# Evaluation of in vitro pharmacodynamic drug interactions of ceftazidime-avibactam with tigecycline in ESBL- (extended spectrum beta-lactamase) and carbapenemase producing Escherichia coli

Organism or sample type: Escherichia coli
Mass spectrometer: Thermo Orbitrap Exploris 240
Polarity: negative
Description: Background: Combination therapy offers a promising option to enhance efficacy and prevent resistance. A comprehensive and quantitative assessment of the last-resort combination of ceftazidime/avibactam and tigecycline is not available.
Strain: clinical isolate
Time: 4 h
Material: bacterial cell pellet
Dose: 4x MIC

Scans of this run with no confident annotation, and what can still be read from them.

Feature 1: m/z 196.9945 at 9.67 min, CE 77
(64.9397 15)
(76.9703 33) [CHO2S-]
(170.8718 15)
(178.9843 100) [C5H7O3S2- (loss of H2O)]
(196.9949 27) [precursor]
Assignment: Best ion formula, uncertain: C5H9O4S2-.
Chance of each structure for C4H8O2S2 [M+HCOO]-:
- 1,2-dithiane-4,5-diol, OC1CSSCC1O: 11%
- other: 89%

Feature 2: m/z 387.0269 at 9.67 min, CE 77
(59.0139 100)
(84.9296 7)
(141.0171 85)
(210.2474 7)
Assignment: Likely salt cluster ion: C10H15O10Na4-.

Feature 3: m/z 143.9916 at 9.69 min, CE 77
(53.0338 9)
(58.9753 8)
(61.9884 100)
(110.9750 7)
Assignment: Likely salt cluster ion: C2H3NO5Na-. This scan alone may not settle the call.

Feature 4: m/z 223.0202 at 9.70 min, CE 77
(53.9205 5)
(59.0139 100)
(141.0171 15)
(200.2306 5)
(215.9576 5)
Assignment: Likely salt cluster ion: C6H9O6Na2-. This scan alone may not settle the call.

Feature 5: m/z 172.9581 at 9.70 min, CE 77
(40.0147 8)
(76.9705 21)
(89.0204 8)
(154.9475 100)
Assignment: Likely inorganic or metal-containing ion.

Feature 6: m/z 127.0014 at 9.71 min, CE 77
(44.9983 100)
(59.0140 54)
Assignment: Likely salt cluster ion: C3H4O4Na-.

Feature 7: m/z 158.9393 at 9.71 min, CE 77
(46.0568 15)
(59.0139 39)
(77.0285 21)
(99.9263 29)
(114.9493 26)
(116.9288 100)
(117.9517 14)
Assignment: Likely inorganic or metal-containing ion.

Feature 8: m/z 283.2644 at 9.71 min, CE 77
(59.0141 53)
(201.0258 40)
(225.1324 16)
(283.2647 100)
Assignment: Ion C18H35O2-, likely [M-H]- of C18H36O2; structure open. The spectrum may be mixed.

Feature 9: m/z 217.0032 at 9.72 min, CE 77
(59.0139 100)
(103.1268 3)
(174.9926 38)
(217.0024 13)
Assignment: Mass differences fit C2H2O to 174.9926. Formula: undetermined. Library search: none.

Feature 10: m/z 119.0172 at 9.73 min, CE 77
(52.9947 5)
(59.9674 6)
(60.9754 12) [CHOS- (loss of C3H6O)]
(76.9701 61) [CHO2S- (loss of C3H6)]
(119.0171 100) [precursor]
Assignment: Best ion formula, uncertain: C4H7O2S-. The spectrum may be mixed.

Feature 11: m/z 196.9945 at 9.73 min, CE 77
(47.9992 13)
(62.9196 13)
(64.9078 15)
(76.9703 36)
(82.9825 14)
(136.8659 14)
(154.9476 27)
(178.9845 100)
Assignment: Likely inorganic or metal-containing ion. This scan alone may not settle the call.

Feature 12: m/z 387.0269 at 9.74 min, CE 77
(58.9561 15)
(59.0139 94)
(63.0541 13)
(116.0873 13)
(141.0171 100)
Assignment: Likely salt cluster ion: C10H15O10Na4-. This scan alone may not settle the call.

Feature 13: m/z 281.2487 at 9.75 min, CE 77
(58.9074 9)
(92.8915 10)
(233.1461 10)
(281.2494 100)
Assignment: Ion formula C18H33O2-; adduct and structure open.

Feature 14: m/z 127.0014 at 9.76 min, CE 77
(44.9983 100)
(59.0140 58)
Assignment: Likely salt cluster ion: C3H4O4Na-.

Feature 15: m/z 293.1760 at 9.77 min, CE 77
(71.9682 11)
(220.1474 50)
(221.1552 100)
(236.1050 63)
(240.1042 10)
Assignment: Candidate ion formulas, none certain: C17H25O4- (79% of fragment height). Top candidate: [M+CH3COO]- of C15H22O2. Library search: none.

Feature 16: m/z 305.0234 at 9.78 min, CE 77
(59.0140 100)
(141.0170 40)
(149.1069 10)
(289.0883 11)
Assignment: Likely salt cluster ion: C8H12O8Na3-. This scan alone may not settle the call.

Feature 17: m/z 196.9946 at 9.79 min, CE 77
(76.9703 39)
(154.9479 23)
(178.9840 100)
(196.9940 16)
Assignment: Likely inorganic or metal-containing ion. This scan alone may not settle the call.

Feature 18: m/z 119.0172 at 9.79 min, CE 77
(59.9675 10)
(60.9754 10) [CHOS- (loss of C3H6O)]
(76.9701 72) [CHO2S- (loss of C3H6)]
(94.0894 6)
(119.0172 100) [precursor]
Assignment: Best ion formula, uncertain: C4H7O2S-. The spectrum may be mixed.

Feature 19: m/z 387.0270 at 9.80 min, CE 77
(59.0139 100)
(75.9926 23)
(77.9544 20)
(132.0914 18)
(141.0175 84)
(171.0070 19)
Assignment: Likely salt cluster ion: C10H15O10Na4-. This scan alone may not settle the call.
